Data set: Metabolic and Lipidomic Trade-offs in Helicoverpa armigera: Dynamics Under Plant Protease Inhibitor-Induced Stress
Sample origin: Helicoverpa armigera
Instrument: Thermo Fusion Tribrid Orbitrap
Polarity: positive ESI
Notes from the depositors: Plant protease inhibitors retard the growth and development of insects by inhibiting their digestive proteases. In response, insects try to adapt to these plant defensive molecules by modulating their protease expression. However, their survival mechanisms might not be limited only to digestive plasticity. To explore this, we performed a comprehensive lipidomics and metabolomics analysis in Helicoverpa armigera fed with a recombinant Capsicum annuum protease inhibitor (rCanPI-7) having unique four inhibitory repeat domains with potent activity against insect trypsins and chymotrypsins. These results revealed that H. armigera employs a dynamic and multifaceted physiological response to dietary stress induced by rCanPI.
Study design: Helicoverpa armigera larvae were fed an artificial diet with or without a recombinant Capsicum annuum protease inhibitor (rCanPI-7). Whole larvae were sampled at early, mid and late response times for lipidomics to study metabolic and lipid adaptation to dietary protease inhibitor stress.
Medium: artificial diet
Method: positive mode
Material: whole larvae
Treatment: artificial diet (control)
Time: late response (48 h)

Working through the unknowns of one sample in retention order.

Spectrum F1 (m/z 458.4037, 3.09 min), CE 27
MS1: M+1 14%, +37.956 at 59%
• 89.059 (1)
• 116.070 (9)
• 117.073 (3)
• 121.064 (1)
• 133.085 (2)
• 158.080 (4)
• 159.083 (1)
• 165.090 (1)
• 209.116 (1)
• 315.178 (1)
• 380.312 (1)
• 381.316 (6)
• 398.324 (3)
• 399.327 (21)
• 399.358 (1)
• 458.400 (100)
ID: Ion formula C26H53N2O4+; adduct and structure open. What was isolated is the M+1 isotope of that ion.

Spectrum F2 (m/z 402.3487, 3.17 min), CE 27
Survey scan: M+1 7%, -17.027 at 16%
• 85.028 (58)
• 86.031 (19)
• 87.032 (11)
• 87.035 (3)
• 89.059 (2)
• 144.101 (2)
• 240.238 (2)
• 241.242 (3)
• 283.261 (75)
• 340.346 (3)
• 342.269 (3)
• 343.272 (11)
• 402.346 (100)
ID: Tentative composition C23H46NO4+. What was isolated is the M+2 isotope of that ion.

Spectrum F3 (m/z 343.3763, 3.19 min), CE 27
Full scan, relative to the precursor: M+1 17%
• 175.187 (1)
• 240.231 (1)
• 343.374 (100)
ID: Ion formula C22H48NO+; adduct and structure open. What was isolated is the M+1 isotope of that ion.

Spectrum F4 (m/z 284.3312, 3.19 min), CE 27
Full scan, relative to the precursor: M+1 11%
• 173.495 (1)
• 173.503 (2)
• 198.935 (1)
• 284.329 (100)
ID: Ion formula C19H42N+; adduct and structure open. A better scan would help confirm this.

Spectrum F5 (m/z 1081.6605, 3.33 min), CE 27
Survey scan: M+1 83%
• 86.096 (13) "C5H12N+"
• 146.981 (5)
• 162.954 (32) "C2H5KO4P+"
• 184.072 (5)
• 226.080 (3)
• 304.709 (3)
• 331.401 (3)
• 339.286 (5) "C21H39O3+"
• 369.396 (3)
• 407.745 (5)
• 407.773 (5)
• 460.564 (4)
• 482.933 (3)
• 485.262 (6)
• 501.234 (92)
• 544.334 (7)
• 545.341 (3)
• 560.307 (100)
ID: Ion formula C52H104KN2O14P2+; adduct and structure open. This ion alone may not settle the call.

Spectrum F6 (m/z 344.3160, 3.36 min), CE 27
• 88.075 (100) "C4H10NO+"
• 106.086 (30) "C4H12NO2+"
• 283.261 (69) "C18H35O2+ (C2H7NO lost)"
• 344.313 (24) "C20H42NO3+ precursor"
ID: Tentatively N,N-bis(2-hydroxyethyl)hexadecanamide, CCCCCCCCCCCCCCCC(=O)N(CCO)CCO or a related isomer (C20H41NO3, [M+H]+).
Structure candidates for C20H41NO3 [M+H]+, most likely first: N,N-bis(2-hydroxyethyl)hexadecanamide, CCCCCCCCCCCCCCCC(=O)N(CCO)CCO, p=65%; 2-(2-hydroxyethylamino)ethyl hexadecanoate, CCCCCCCCCCCCCCCC(=O)OCCNCCO (in silico), p=4%; none of these, p=31%

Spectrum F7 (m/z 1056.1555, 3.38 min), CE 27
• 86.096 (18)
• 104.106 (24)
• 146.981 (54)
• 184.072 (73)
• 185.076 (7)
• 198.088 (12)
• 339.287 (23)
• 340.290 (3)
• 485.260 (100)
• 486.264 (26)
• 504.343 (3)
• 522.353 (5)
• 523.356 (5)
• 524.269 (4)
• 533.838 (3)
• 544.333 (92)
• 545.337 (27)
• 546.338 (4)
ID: Low-mass fragments fit 104.106 C5H14NO+, 86.096 C5H12N+. Formula: undetermined. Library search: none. The spectrum may be mixed.

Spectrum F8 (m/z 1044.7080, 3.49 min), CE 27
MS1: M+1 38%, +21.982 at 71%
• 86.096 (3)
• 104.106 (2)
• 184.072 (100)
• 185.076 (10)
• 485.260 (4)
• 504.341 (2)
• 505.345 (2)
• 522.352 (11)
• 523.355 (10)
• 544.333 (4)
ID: Ion formula C52H105N2O14P2+; adduct and structure open. What was isolated is the M+1 isotope of that ion.

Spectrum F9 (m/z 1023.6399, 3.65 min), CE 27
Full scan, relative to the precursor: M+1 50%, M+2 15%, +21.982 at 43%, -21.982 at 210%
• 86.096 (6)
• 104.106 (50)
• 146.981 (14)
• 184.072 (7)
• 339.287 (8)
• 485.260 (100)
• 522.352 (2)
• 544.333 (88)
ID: Low-mass fragments fit 104.106 C5H14NO+, 86.096 C5H12N+. Formula: undetermined. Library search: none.

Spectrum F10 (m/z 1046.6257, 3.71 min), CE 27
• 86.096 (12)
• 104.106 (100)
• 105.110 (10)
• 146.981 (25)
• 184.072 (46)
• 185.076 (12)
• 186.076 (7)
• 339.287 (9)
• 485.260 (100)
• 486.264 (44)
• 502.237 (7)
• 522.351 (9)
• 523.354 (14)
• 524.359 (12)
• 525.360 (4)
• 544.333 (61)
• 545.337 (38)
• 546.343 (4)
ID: Low-mass fragments fit 104.106 C5H14NO+, 86.096 C5H12N+. Formula: undetermined. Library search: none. The spectrum may be mixed.

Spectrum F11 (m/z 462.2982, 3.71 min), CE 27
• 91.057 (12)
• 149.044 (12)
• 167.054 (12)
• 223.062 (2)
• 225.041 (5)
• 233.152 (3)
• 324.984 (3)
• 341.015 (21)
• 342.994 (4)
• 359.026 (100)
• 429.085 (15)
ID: Reads as siloxane background ion. The spectrum may be mixed.

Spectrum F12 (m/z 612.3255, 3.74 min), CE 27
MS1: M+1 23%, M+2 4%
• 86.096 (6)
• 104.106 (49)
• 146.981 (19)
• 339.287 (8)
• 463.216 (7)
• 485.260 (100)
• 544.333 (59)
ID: Low-mass fragments fit 104.106 C5H14NO+, 86.096 C5H12N+. Formula: undetermined. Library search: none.

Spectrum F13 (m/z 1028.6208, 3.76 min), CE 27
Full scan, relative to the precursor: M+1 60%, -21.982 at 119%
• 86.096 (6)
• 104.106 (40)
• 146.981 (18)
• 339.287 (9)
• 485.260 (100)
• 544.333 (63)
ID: Low-mass fragments fit 104.106 C5H14NO+, 86.096 C5H12N+. Formula: undetermined. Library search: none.

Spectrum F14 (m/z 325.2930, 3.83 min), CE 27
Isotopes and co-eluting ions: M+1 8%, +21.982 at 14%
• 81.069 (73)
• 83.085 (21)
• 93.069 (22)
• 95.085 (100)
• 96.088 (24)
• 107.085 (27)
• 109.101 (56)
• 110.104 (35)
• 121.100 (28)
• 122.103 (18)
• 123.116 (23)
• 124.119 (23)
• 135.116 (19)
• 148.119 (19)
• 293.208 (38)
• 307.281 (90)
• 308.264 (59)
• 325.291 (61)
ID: Ion formula C20H38NO2+; adduct and structure open. What was isolated is the M+1 isotope of that ion.

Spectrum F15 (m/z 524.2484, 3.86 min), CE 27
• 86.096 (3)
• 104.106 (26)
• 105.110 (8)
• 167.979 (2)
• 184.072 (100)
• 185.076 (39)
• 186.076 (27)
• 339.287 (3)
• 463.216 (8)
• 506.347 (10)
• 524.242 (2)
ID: Low-mass fragments fit 104.106 C5H14NO+. Formula: undetermined. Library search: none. The spectrum may be mixed.
